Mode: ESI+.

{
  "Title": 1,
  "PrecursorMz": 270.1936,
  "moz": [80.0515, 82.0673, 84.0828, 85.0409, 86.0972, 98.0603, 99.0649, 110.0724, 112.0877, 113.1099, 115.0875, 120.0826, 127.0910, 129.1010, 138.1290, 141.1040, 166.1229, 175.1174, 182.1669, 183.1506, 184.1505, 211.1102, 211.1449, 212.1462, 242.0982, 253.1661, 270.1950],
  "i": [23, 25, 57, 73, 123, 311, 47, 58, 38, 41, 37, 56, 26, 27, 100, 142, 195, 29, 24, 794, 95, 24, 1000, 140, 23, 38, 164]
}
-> Ion C12H24N5O2+, likely [M+H]+ of C12H23N5O2; structure open. A better scan would help confirm this. Observed at 1.8 min.
Ranked candidates for C12H23N5O2 [M+H]+: cyclo(L-Leu-Arg), CC(C)CC1NC(=O)C(CCCNC(=N)N)NC1=O (25%) | CCC(C)C1NC(=O)C(CCCNC(=N)N)NC1=O (in silico) (3%) | not listed (72%)
Assigned peaks: m/z 86.0972 C5H12N+ | m/z 98.0603 C5H8NO+ | m/z 166.1229 C10H16NO+ | m/z 211.1449 C11H19N2O2+ | m/z 270.1950 precursor

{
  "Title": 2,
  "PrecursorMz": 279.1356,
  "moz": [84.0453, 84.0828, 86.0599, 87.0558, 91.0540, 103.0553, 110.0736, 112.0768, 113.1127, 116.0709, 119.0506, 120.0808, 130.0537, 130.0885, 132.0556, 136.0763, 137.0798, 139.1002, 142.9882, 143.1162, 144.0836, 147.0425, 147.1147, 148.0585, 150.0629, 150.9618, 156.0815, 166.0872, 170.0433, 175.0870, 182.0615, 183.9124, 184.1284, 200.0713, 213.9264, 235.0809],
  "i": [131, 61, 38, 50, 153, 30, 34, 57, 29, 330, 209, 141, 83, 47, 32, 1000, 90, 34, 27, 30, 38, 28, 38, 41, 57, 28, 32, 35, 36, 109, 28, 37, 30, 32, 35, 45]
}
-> Ion formula probably C14H19N2O4+. Likely class: Carboxylic acids and derivatives. Observed at 1.8 min.
Assigned peaks: m/z 84.0453 C4H6NO+ | m/z 87.0558 C3H7N2O+ | m/z 91.0540 C7H7+ | m/z 116.0709 C5H10NO2+ | m/z 120.0808 C8H10N+ | m/z 136.0763 C8H10NO+ | m/z 175.0870 C10H11N2O+

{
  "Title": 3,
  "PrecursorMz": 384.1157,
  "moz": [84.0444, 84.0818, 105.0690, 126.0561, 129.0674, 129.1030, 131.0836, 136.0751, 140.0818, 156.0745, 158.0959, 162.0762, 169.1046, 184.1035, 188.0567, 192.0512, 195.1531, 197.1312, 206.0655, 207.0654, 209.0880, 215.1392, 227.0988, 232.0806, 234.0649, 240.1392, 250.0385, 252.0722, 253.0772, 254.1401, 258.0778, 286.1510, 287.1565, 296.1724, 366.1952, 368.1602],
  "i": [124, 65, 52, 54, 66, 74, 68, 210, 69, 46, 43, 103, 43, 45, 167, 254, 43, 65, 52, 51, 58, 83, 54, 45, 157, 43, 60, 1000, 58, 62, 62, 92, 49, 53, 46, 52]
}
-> [M+H]+ of C14H17N5O8; best candidate, uncertain: S-N6-succinyladenosine, O=C(O)CC(Nc1ncnc2c1ncn2C1OC(CO)C(O)C1O)C(=O)O. Likely class: Purine nucleosides. Observed at 1.9 min.
Ranked candidates for C14H17N5O8 [M+H]+: S-N6-succinyladenosine, O=C(O)CC(Nc1ncnc2c1ncn2C1OC(CO)C(O)C1O)C(=O)O (53%) | not listed (47%)
Assigned peaks: m/z 84.0444 C4H6NO+ | m/z 105.0690 C8H9+ | m/z 129.1030 C6H13N2O+ | m/z 136.0751 C8H10NO+ | m/z 140.0818 C6H10N3O+ | m/z 158.0959 C11H12N+ | m/z 162.0762 C6H12NO4+ | m/z 188.0567 C8H6N5O+ | m/z 206.0655 C7H12NO6+ | m/z 209.0880 C5H13N4O5+ | m/z 232.0806 C9H14NO6+ | m/z 252.0722 C9H10N5O4+

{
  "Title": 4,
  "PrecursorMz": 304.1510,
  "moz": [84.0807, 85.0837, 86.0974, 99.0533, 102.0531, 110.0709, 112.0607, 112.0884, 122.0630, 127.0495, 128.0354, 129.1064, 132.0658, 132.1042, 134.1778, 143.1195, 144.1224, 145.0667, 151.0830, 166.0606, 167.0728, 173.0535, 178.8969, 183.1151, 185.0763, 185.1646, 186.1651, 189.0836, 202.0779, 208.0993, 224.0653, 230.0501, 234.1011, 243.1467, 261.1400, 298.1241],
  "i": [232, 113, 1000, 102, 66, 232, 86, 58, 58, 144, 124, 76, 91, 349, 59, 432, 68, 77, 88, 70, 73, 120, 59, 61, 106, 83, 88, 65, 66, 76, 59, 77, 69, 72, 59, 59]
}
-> The ion is C12H22N3O6+. A better scan would help confirm this. Observed at 1.9 min.
Ranked candidates for C12H21N3O6 [M+H]+: Asp-Gly-Leu, CC(C)CC(NC(=O)CNC(=O)C(N)CC(=O)O)C(=O)O (13%) | Asp-Gly-Ile, CCC(C)C(NC(=O)CNC(=O)C(N)CC(=O)O)C(=O)O (8%) | Gly-Asp-Leu, CC(C)CC(NC(=O)C(CC(=O)O)NC(=O)CN)C(=O)O (8%) | Leu-Gly-Asp, CC(C)CC(N)C(=O)NCC(=O)NC(CC(=O)O)C(=O)O (4%) | not listed (67%)
Assigned peaks: m/z 84.0807 C5H10N+ | m/z 86.0974 C5H12N+ | m/z 110.0709 C5H8N3+ | m/z 127.0495 C5H7N2O2+ | m/z 132.0658 C5H10NO3+ | m/z 166.0606 C7H8N3O2+ | m/z 185.0763 C4H13N2O6+ | m/z 185.1646 C10H21N2O+ | m/z 224.0653 C9H10N3O4+

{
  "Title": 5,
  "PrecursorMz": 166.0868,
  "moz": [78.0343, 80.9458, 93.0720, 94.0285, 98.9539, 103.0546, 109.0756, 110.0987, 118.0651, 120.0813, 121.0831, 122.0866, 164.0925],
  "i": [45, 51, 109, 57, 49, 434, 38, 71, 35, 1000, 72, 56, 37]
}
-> [M+H]+ of C9H11NO2; best candidate, uncertain: Phenylalanine, NC(Cc1ccccc1)C(=O)O. Likely class: Carboxylic acids and derivatives. Observed at 1.9 min.
Ranked candidates for C9H11NO2 [M+H]+: Phenylalanine, NC(Cc1ccccc1)C(=O)O (66%) | not listed (34%)
Assigned peaks: m/z 78.0343 C5H4N+ | m/z 94.0285 C5H4NO+ | m/z 103.0546 C8H7+ | m/z 120.0813 C8H10N+

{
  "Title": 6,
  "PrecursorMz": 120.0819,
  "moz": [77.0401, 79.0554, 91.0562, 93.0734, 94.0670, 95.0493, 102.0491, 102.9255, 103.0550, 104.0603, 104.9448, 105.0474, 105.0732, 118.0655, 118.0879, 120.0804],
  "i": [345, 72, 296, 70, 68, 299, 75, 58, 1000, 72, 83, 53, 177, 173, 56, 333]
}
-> Losses from the precursor: NH3 to 103.0550. Small ions: 118.0655 C8H8N+, 103.0550 C8H7+. Formula: undetermined. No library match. Observed at 1.9 min.

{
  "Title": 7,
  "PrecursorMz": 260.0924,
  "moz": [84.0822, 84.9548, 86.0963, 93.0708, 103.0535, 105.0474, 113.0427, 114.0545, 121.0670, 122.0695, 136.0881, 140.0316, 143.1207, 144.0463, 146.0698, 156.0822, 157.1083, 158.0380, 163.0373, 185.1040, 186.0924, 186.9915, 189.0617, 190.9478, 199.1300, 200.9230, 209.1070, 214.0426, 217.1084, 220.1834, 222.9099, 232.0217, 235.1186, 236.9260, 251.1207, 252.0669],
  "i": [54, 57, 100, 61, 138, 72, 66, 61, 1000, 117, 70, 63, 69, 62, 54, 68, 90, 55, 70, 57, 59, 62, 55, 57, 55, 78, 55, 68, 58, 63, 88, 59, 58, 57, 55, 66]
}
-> The ion is C14H14NO4+. A better scan would help confirm this. Some main peaks are unassigned, so the spectrum may be mixed. Observed at 1.9 min.

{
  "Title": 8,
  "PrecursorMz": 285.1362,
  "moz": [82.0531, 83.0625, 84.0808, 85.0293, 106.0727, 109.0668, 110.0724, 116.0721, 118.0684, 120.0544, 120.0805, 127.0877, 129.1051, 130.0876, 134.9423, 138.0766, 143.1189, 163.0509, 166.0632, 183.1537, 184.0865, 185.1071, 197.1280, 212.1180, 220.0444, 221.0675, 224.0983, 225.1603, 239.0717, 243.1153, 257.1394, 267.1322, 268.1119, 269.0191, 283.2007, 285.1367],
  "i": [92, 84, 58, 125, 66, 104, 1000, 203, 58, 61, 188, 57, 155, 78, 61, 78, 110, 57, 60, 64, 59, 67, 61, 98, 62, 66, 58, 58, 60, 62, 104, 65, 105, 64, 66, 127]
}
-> Ion C15H17N4O2+, likely [M+H]+ of C15H16N4O2; structure open. A better scan would help confirm this. Observed at 1.9 min.
Ranked candidates for C15H16N4O2 [M+H]+: CYCLO(-HIS-PHE), O=C1NC(Cc2cnc[nH]2)C(=O)NC1Cc1ccccc1 (32%) | not listed (68%)
Assigned peaks: m/z 84.0808 C5H10N+ | m/z 85.0293 C4H5O2+ | m/z 120.0805 C8H10N+ | m/z 163.0509 C8H7N2O2+ | m/z 184.0865 C11H10N3+ | m/z 185.1071 C12H13N2+ | m/z 212.1180 C13H14N3+ | m/z 257.1394 C14H17N4O+ | m/z 285.1367 precursor

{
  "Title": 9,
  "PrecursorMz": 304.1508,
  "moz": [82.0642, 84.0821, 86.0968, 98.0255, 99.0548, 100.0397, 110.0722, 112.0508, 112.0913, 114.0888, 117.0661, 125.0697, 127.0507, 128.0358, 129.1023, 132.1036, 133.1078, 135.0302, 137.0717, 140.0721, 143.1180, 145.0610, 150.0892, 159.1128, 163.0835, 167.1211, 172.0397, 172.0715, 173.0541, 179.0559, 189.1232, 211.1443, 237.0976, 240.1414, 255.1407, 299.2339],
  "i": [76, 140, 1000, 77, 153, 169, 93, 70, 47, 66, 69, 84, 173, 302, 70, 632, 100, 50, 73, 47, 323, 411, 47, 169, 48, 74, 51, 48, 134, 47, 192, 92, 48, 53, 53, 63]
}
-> Ion formula probably C12H22N3O6+. Observed at 1.9 min.
Ranked candidates for C12H21N3O6 [M+H]+: Gly-Asp-Leu, CC(C)CC(NC(=O)C(CC(=O)O)NC(=O)CN)C(=O)O (10%) | Asp-Gly-Leu, CC(C)CC(NC(=O)CNC(=O)C(N)CC(=O)O)C(=O)O (10%) | Asp-Gly-Ile, CCC(C)C(NC(=O)CNC(=O)C(N)CC(=O)O)C(=O)O (6%) | not listed (74%)
Assigned peaks: m/z 82.0642 C5H8N+ | m/z 86.0968 C5H12N+ | m/z 99.0548 C4H7N2O+ | m/z 100.0397 C4H6NO2+ | m/z 112.0508 C4H6N3O+ | m/z 117.0661 C4H9N2O2+ | m/z 127.0507 C5H7N2O2+ | m/z 129.1023 C6H13N2O+ | m/z 137.0717 C7H9N2O+ | m/z 143.1180 C7H15N2O+ | m/z 145.0610 C5H9N2O3+ | m/z 159.1128 C7H15N2O2+ | m/z 172.0397 C10H6NO2+ | m/z 172.0715 C6H10N3O3+ | m/z 179.0559 C6H11O6+ | m/z 189.1232 C8H17N2O3+ | m/z 211.1443 C11H19N2O2+

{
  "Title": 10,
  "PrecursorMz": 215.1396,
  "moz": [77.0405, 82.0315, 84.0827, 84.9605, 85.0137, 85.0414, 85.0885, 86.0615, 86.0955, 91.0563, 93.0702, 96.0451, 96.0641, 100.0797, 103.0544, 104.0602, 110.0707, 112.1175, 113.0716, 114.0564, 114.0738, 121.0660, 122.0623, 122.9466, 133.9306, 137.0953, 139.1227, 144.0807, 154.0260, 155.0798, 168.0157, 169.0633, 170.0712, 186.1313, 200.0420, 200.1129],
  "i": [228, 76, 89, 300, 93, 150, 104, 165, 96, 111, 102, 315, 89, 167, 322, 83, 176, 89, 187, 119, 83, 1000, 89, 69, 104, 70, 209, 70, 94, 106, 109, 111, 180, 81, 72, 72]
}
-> Ion formula probably C10H19N2O3+. Observed at 1.9 min.

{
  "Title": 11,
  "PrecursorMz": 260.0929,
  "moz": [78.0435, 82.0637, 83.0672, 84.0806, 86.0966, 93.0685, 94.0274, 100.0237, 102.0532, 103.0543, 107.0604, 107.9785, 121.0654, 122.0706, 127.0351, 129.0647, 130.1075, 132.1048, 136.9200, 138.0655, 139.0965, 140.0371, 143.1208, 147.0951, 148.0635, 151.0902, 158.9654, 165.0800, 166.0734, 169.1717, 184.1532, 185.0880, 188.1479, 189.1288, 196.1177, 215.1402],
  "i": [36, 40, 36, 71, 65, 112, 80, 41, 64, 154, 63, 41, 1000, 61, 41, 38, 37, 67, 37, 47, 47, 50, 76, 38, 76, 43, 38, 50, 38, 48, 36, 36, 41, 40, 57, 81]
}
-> Ion formula probably C14H14NO4+. A better scan would help confirm this. Observed at 1.9 min.
Assigned peaks: m/z 103.0543 C8H7+ | m/z 121.0654 C8H9O+

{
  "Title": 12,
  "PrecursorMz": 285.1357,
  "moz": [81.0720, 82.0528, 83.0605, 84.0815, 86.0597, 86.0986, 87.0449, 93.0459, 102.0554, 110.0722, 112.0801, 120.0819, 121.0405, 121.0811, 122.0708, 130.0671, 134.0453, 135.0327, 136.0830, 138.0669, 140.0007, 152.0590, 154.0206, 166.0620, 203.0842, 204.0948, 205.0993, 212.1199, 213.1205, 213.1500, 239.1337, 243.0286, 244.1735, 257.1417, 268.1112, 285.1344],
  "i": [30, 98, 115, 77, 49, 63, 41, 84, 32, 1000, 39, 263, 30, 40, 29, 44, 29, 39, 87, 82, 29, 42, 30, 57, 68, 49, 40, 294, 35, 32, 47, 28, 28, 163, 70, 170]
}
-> [M+H]+ of C15H16N4O2; a weak lead is CYCLO(-HIS-PHE), O=C1NC(Cc2cnc[nH]2)C(=O)NC1Cc1ccccc1 or something close to it. Likely class: Carboxylic acids and derivatives. Observed at 2.0 min.
Ranked candidates: CYCLO(-HIS-PHE), O=C1NC(Cc2cnc[nH]2)C(=O)NC1Cc1ccccc1 as [M+H]+ (67%) | Phe-his, NC(Cc1ccccc1)C(=O)NC(Cc1cnc[nH]1)C(=O)O as [M+H-H2O]+ (9%) | not listed (24%)
Assigned peaks: m/z 83.0605 C4H7N2+ | m/z 84.0815 C5H10N+ | m/z 86.0597 C4H8NO+ | m/z 87.0449 C4H7O2+ | m/z 110.0722 C5H8N3+ | m/z 138.0669 C6H8N3O+ | m/z 166.0620 C7H8N3O2+ | m/z 285.1344 precursor

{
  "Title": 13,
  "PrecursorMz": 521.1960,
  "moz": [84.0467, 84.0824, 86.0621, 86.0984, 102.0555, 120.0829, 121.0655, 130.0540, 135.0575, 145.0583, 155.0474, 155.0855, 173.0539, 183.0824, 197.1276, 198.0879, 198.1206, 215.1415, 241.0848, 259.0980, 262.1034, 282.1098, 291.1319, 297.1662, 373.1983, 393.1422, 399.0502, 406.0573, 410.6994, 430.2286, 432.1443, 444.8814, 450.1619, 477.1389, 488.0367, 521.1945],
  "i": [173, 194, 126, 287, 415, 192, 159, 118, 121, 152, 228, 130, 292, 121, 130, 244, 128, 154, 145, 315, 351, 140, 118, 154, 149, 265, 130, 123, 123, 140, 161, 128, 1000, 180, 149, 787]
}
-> Small ions: 155.0855 C12H11+, 121.0655 C8H9O+, 102.0555 C4H8NO2+. Formula: undetermined. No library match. Observed at 2.0 min.

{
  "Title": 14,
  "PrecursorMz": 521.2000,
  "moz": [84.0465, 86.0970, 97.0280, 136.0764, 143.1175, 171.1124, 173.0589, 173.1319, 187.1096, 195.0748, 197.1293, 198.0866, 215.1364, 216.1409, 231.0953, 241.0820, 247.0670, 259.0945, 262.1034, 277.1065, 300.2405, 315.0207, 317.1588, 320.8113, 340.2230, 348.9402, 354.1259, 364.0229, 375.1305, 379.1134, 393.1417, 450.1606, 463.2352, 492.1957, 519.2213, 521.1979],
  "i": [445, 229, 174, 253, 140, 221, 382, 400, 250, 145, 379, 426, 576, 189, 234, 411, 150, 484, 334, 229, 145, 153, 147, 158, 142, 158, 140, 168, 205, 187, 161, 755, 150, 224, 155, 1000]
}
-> Small ions: 173.1319 C13H17+, 136.0764 C8H10NO+, 86.0970 C5H12N+. Formula: undetermined. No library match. Observed at 2.0 min.

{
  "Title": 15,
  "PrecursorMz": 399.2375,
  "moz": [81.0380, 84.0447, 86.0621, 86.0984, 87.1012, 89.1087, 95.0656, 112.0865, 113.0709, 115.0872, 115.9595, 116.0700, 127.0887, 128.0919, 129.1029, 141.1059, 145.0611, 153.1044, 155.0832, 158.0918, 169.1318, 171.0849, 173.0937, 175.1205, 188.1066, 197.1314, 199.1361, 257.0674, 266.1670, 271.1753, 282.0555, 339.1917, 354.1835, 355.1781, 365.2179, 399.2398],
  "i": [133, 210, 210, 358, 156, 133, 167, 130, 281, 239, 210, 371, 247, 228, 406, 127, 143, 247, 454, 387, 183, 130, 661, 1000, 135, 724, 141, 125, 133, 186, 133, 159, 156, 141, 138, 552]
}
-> Small ions: 158.0918 C6H12N3O2+, 129.1029 C6H13N2O+, 116.0700 C5H10NO2+, 115.0872 C5H11N2O+, 113.0709 C5H9N2O+, 112.0865 C5H10N3+, 84.0447 C4H6NO+. Formula: undetermined. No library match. Observed at 2.0 min.

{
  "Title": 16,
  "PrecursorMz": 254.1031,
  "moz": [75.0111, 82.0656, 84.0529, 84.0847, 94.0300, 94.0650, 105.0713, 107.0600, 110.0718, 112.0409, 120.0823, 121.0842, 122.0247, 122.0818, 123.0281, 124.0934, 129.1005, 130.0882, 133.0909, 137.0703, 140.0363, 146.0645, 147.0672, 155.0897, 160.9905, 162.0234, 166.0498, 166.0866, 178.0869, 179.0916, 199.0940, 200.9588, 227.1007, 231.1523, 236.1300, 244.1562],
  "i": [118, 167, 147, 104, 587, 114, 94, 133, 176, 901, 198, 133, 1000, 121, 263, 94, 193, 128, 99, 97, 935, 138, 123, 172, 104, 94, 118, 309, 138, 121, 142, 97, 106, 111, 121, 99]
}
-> The ion is C12H16NO5+. A better scan would help confirm this. Some main peaks are unassigned, so the spectrum may be mixed. Observed at 2.0 min.

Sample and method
Source given for the study: multiple bacteria species
Instrument: maXis
Preparation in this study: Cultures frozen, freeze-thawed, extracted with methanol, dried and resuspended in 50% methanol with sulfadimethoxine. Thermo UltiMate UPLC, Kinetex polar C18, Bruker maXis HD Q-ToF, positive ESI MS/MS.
Extract: methanol
Medium: fecal culture medium with bile salts
Time: 72 h anaerobic incubation
Material: bacterial culture
Method: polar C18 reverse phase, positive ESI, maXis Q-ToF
Strain: Coprobacillus sp. 8_2_54BFAA
Dataset: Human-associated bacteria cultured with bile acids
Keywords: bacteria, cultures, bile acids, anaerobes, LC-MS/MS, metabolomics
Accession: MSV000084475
